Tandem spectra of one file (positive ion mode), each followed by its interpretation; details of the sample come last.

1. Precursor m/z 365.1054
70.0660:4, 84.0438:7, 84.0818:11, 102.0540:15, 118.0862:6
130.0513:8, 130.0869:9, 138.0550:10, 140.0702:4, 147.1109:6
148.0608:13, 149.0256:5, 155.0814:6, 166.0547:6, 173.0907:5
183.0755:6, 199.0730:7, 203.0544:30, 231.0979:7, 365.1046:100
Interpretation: Small ions: 130.0869 C6H12NO2+, 118.0862 C5H12NO2+, 84.0438 C4H6NO+, 70.0660 C4H8N+. Possible markers: 84.0438 (glutamate or glutamine fragment). RT = 15 s

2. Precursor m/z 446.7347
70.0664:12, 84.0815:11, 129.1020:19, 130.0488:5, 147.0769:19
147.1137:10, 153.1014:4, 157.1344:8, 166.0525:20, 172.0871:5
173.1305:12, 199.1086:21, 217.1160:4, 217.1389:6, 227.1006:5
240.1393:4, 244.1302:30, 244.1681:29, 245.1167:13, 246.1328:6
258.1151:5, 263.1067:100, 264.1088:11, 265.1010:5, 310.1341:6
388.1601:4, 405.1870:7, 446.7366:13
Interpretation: Small ions: 157.1344 C8H17N2O+, 147.0769 C5H11N2O3+, 84.0815 C5H10N+. RT = 135 s

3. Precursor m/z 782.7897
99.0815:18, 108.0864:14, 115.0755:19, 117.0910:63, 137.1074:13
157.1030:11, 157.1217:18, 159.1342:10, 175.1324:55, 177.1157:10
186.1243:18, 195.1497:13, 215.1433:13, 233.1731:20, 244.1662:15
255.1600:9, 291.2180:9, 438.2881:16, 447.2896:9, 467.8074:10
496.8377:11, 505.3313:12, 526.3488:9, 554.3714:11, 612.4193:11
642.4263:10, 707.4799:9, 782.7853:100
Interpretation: Small ions: 137.1074 C8H13N2+, 115.0755 C6H11O2+. RT = 410 s

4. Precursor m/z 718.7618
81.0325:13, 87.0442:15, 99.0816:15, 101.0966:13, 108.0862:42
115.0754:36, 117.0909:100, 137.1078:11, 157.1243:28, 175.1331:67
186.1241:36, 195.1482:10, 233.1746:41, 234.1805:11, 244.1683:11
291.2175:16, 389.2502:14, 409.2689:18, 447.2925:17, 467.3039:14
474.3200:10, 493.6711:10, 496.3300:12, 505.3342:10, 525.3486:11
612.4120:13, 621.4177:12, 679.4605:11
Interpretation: Small ions: 137.1078 C8H13N2+, 101.0966 C6H13O+, 87.0442 C4H7O2+. RT = 411 s

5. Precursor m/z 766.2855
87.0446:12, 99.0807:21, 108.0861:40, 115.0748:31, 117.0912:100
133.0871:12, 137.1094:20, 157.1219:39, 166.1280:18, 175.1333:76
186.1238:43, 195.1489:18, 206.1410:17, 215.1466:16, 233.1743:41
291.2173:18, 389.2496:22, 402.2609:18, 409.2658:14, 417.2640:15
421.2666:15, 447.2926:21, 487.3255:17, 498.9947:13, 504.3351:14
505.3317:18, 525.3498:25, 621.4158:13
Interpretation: Small ions: 117.0912 C6H13O2+, 99.0807 C6H11O+, 87.0446 C4H7O2+. RT = 426 s

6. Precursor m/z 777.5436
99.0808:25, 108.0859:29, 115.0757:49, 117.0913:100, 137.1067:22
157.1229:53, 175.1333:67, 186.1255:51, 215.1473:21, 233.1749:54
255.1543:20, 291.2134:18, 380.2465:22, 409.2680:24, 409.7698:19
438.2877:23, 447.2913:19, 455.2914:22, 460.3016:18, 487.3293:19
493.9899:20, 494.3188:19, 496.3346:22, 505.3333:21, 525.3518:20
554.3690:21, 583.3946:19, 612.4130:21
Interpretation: Small ions: 157.1229 C9H17O2+, 137.1067 C8H13N2+, 117.0913 C6H13O2+, 115.0757 C6H11O2+, 99.0808 C6H11O+. RT = 438 s

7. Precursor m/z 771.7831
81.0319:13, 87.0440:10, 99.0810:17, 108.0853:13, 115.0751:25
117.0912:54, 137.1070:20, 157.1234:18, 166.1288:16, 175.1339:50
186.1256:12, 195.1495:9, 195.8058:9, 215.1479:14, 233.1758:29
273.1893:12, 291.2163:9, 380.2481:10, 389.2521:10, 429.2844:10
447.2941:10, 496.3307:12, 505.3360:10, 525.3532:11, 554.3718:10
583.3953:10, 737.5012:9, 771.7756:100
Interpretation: Small ions: 157.1234 C9H17O2+, 137.1070 C8H13N2+, 117.0912 C6H13O2+, 99.0810 C6H11O+, 87.0440 C4H7O2+. RT = 439 s

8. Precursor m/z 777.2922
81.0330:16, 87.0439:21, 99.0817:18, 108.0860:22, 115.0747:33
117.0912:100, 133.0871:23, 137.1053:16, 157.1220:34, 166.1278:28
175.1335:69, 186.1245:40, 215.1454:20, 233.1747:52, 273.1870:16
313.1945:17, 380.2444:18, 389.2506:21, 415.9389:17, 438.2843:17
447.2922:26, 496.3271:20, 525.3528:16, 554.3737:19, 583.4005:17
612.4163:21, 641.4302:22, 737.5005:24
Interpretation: Small ions: 117.0912 C6H13O2+, 87.0439 C4H7O2+. RT = 440 s

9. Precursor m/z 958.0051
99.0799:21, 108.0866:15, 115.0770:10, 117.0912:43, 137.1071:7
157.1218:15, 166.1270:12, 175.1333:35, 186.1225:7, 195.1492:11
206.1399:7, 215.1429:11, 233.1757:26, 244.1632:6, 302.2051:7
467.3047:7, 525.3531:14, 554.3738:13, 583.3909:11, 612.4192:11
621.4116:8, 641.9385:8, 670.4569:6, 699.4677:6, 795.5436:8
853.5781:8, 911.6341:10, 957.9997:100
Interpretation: Small ions: 137.1071 C8H13N2+, 117.0912 C6H13O2+. RT = 454 s

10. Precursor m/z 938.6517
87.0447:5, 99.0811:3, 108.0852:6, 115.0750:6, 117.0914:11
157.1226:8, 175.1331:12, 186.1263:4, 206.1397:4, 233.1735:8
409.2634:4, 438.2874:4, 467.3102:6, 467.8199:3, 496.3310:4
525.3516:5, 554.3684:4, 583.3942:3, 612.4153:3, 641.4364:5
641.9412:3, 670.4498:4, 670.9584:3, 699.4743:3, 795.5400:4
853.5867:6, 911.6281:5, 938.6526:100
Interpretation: Small ions: 157.1226 C9H17O2+, 117.0914 C6H13O2+, 99.0811 C6H11O+, 87.0447 C4H7O2+. RT = 457 s

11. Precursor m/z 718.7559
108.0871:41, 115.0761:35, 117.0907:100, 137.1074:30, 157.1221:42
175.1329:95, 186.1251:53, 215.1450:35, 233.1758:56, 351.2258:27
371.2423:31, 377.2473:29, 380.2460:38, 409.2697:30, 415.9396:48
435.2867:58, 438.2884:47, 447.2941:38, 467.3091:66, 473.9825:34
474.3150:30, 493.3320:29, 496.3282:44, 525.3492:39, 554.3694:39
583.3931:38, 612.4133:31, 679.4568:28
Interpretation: Small ions: 137.1074 C8H13N2+, 115.0761 C6H11O2+. RT = 458 s

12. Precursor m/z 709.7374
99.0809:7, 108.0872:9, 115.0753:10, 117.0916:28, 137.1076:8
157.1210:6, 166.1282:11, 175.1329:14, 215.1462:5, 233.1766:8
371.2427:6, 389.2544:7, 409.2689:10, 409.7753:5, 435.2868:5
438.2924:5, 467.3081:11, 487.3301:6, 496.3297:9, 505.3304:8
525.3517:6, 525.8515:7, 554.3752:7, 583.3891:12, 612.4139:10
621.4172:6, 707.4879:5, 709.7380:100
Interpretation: Small ions: 137.1076 C8H13N2+, 117.0916 C6H13O2+, 99.0809 C6H11O+. RT = 464 s

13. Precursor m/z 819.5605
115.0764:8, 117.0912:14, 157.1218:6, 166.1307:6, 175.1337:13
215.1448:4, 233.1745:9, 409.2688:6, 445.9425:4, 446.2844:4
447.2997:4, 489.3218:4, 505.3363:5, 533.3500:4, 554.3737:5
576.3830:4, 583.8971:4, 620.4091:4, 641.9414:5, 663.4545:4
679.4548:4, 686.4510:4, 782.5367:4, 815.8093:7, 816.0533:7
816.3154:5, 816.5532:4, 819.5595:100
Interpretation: Small ions: 117.0912 C6H13O2+, 115.0764 C6H11O2+. RT = 467 s

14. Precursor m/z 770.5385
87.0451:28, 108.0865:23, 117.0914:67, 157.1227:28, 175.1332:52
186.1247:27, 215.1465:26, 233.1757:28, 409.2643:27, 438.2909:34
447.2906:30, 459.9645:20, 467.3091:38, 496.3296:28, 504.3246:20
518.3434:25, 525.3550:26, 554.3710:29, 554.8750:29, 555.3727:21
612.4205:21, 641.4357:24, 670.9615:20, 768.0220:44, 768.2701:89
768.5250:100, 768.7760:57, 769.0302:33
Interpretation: Small ions: 157.1227 C9H17O2+, 117.0914 C6H13O2+. RT = 475 s

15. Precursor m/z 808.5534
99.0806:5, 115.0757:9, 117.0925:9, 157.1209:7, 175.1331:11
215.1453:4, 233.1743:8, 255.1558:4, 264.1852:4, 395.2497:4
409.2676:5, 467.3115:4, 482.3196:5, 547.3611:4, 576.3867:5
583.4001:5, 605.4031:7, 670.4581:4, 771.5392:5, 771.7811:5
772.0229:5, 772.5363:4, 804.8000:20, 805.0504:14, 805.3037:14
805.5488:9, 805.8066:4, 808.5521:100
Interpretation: Small ions: 115.0757 C6H11O2+, 99.0806 C6H11O+. RT = 477 s

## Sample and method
Source: Escherichia coli
MS platform: impact HD
Study design: An Akkermansia muciniphila biosynthetic gene cluster cloned in a vector (pCap05) was expressed in E. coli BL21. Extracts of BL21 cultures carrying the vector are compared with other cultures, the native Akkermansia, and media blanks to find the cluster's products.
Extract: methanol-water (4:1)
Title: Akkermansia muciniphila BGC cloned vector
Keywords: Gut microbiome, Akkermansia muciniphila
